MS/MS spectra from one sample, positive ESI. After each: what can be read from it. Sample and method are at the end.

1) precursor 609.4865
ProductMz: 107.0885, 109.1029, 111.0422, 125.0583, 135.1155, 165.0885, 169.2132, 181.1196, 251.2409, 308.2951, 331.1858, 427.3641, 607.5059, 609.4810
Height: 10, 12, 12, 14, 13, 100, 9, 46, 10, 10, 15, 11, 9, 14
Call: Best ion formula, uncertain: C40H65O4+. This scan alone may not settle the call. Much of the strong signal is not assigned to this ion. It comes off at 9.6 min.

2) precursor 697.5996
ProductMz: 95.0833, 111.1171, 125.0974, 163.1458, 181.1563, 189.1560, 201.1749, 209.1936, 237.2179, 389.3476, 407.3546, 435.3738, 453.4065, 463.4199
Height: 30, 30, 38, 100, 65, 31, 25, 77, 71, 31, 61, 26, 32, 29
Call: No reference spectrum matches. No formula scored well. Low-mass fragments fit 125.0974 C8H13O+, 111.1171 C8H15+. It comes off at 9.6 min.

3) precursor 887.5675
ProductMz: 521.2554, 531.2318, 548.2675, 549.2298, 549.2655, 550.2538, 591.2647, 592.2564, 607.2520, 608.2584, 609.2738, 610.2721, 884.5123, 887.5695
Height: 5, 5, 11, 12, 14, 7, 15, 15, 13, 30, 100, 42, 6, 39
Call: Best ion formula, uncertain: C55H75N4O6+. Likely class: Tetrapyrroles and derivatives. Estimated probability 0.57. It comes off at 9.7 min.
Candidates for C55H74N4O6 [M+H]+, with the chance of each: Bacteriochlorophyll B, CC=C1c2cc3[nH]c4c(c3C)C(=O)C(C(=O)OC)c4c3nc(cc4[nH]c(cc(n2)C1C)c(C(C)=O)c4C)C(C)C3CCC(=O)OCC=C(C)CCCC(C)CCCC(C)CCCC(C)C 18%; C=Cc1c2[nH]c(c1C)C=C1NC(=C3c4[nH]c(c(C)c4C(=O)C3C(=O)OC)C=c3[nH]c(c(C=O)c3CC)=C2)C(CCC(=O)OCC=C(C)CCCC(C)CCCC(C)CCCC(C)C)C1C 4%; none of these 78%
Peak formulas, by exact mass: 521.2554 C32H33N4O3+; 531.2318 C34H31N2O4+; 549.2298 C35H33O6+; 549.2655 C36H37O5+; 591.2647 C35H35N4O5+; 592.2564 C36H36N2O6+•; 607.2520 C35H35N4O6+; 609.2738 C35H37N4O6+; 887.5695 precursor

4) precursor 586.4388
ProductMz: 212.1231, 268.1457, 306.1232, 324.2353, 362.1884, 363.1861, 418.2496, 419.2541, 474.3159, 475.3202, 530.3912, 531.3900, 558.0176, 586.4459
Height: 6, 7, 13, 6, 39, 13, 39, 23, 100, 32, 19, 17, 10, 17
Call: C36H61NO3P+; most likely C36H60NO3P as [M+H]+. No structure assigned. Likely class: Benzene and substituted derivatives. This scan alone may not settle the call. Estimated probability 0.77. It comes off at 9.8 min.
Candidates for C36H60NO3P [M+H]+, with the chance of each: CCCCN(CCCC)P(=O)(Oc1ccc(C(C)(C)C)cc1C(C)(C)C)Oc1ccc(C(C)(C)C)cc1C(C)(C)C (in silico) 9%; CC(C)(C)c1cc(C(C)(C)C)c(OP(N)(=O)Oc2c(C(C)(C)C)cc(C(C)(C)C)cc2C(C)(C)C)c(C(C)(C)C)c1 (in silico) 3%; none of these 88%
Peak formulas, by exact mass: 306.1232 C16H21NO3P+; 362.1884 C20H29NO3P+; 418.2496 C24H37NO3P+ (loss of C12H24); 474.3159 C28H45NO3P+ (loss of C8H16); 586.4459 precursor

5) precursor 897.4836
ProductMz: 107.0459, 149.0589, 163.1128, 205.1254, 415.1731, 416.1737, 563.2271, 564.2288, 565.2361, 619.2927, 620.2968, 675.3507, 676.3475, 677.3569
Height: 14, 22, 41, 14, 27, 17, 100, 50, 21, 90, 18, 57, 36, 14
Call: Best ion formula, uncertain: C53H69O12+. Estimated probability 0.57. It comes off at 9.8 min.
Candidates for C53H68O12 [M+H]+, with the chance of each: CC(C)(C)c1cc(CCC(=O)OCC(COC(=O)CCc2ccc(O)cc2)(COC(=O)CCc2ccc(O)cc2)COC(=O)CCc2cc(C(C)(C)C)c(O)c(C(C)(C)C)c2)ccc1O (in silico) 14%; none of these 86%
Peak formulas, by exact mass: 149.0589 C9H9O2+; 163.1128 C11H15O+; 415.1731 C23H27O7+; 563.2271 C32H35O9+; 619.2927 C36H43O9+; 675.3507 C40H51O9+; 676.3475 C36H52O12+•

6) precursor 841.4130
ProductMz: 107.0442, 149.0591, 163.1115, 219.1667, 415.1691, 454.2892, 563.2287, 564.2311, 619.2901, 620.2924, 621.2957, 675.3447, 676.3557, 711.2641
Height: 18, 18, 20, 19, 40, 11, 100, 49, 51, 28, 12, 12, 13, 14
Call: Best ion formula, uncertain: C49H61O12+. This scan alone may not settle the call. Estimated probability 0.76. It comes off at 9.8 min.
Candidates for C49H60O12 [M+H]+, with the chance of each: CC(C)(C)c1cc(CCC(=O)OCC(COC(=O)CCc2ccc(O)cc2)(COC(=O)CCc2ccc(O)cc2)COC(=O)CCc2ccc(O)cc2)cc(C(C)(C)C)c1O 14%; none of these 86%
Peak formulas, by exact mass: 149.0591 C9H9O2+; 163.1115 C11H15O+; 415.1691 C30H23O2+; 454.2892 C32H38O2+•; 563.2287 C32H35O9+; 619.2901 C36H43O9+; 675.3447 C47H47O4+ (loss of C2H14O8); 676.3557 C47H48O4+•

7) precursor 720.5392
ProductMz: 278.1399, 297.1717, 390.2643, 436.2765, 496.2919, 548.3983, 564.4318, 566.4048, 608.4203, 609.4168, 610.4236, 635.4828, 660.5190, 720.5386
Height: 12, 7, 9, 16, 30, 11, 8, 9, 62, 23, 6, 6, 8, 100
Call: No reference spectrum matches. No formula scored well. Precursor loses C2H4O2 to 660.5190. It comes off at 9.9 min.

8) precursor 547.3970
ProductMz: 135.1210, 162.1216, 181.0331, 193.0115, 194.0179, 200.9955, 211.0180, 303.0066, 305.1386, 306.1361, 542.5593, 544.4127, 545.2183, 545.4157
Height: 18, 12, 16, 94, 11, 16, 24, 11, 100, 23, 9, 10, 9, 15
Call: C33H55O6+; most likely C33H54O6 as [M+H]+. No structure assigned. It comes off at 9.9 min.

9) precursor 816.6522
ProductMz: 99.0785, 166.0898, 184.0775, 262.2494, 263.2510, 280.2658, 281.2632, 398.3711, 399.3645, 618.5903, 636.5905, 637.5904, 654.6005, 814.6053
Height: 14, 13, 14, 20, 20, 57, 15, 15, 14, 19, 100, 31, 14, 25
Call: Likely the lipid HexCer 40:1;O4 (C46H89NO10, [M+H]+). Estimated probability 0.74. It comes off at 9.9 min.
Peak formulas, by exact mass: 280.2658 C18H34NO+; 399.3645 C28H47O+; 636.5905 C40H78NO4+ (loss of C6H12O6); 637.5904 C44H77O2+ (loss of C2H13NO8); 654.6005 C40H80NO5+ (loss of C6H10O5)

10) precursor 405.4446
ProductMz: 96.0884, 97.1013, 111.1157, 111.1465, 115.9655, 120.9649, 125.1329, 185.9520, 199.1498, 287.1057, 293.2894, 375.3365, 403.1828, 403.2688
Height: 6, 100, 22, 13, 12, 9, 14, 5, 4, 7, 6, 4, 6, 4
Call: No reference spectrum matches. Ranked ion formulas (unconfirmed): C29H57+ (score 0.55, explains 37%). Under C29H57+: fragment formulas: 125.1329 C9H17+, 111.1157 C8H15+, 97.1013 C7H13+. It comes off at 9.9 min.

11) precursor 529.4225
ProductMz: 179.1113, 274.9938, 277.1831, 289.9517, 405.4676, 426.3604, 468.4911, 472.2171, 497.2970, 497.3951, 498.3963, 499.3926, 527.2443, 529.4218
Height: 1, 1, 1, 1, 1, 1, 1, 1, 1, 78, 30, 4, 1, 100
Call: Best ion formula, uncertain: C32H58NaO4+. This scan alone may not settle the call. Estimated probability 0.76. It comes off at 10.2 min.
Peak formulas, by exact mass: 497.3951 C31H54NaO3+ (loss of CH4O); 529.4218 precursor

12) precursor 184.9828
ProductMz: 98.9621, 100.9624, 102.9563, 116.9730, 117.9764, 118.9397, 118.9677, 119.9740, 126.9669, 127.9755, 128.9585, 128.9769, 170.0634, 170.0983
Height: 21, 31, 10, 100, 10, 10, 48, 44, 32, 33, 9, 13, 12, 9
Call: Reads as inorganic or metal-containing ion. Estimated probability 0.80. It comes off at 10.2 min.

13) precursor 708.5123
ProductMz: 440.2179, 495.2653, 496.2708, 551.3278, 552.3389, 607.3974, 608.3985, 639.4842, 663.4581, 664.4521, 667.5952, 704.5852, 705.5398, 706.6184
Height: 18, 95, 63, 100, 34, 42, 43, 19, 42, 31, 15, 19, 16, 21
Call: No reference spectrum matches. No formula scored well. Precursor loses C2H7N to 663.4581. It comes off at 10.3 min.

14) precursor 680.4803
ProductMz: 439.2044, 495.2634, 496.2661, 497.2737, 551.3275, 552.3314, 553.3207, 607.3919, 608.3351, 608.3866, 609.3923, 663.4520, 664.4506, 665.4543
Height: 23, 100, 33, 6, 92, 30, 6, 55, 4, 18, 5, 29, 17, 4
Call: [M+NH4]+ of C42H63O4P, probably Tris(2,4-di-tert-butylphenyl)phosphate, CC(C)(C)c1ccc(OP(=O)(Oc2ccc(C(C)(C)C)cc2C(C)(C)C)Oc2ccc(C(C)(C)C)cc2C(C)(C)C)c(C(C)(C)C)c1. Likely class: Organic phosphoric acids and derivatives. Estimated probability 0.79. It comes off at 10.4 min.
Candidates for C42H63O4P [M+NH4]+, with the chance of each: Tris(2,4-di-tert-butylphenyl)phosphate, CC(C)(C)c1ccc(OP(=O)(Oc2ccc(C(C)(C)C)cc2C(C)(C)C)Oc2ccc(C(C)(C)C)cc2C(C)(C)C)c(C(C)(C)C)c1 79%; none of these 21%
Peak formulas, by exact mass: 439.2044 C26H32O4P+; 495.2634 C30H40O4P+ (loss of C12H27N); 551.3275 C34H48O4P+ (loss of C8H19N); 607.3919 C38H56O4P+ (loss of C4H11N); 608.3866 C37H55NO4P+ (loss of C5H12); 663.4520 C42H64O4P+ (loss of NH3); 664.4506 C41H63NO4P+ (loss of CH4)

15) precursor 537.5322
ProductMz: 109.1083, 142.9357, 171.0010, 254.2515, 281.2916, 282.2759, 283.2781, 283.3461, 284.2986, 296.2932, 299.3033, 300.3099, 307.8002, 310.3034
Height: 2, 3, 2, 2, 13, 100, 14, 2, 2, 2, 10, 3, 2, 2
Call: Ion formula C34H69N2O2+; adduct and structure open. This scan alone may not settle the call. Much of the strong signal is not assigned to this ion. It comes off at 10.4 min.

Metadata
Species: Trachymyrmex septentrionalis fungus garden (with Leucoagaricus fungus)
Acquired on: maXis
Study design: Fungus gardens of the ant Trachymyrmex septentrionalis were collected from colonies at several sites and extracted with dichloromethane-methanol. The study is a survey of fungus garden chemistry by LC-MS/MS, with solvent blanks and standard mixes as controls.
Extract: dichloromethane-methanol 2:1
Latitude and longitude as deposited: 34.58 N, 78.45 W
Health: healthy
Material: fungus garden
Method: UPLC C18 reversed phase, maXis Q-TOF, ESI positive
Setting: North Carolina (colony collection site)
Project: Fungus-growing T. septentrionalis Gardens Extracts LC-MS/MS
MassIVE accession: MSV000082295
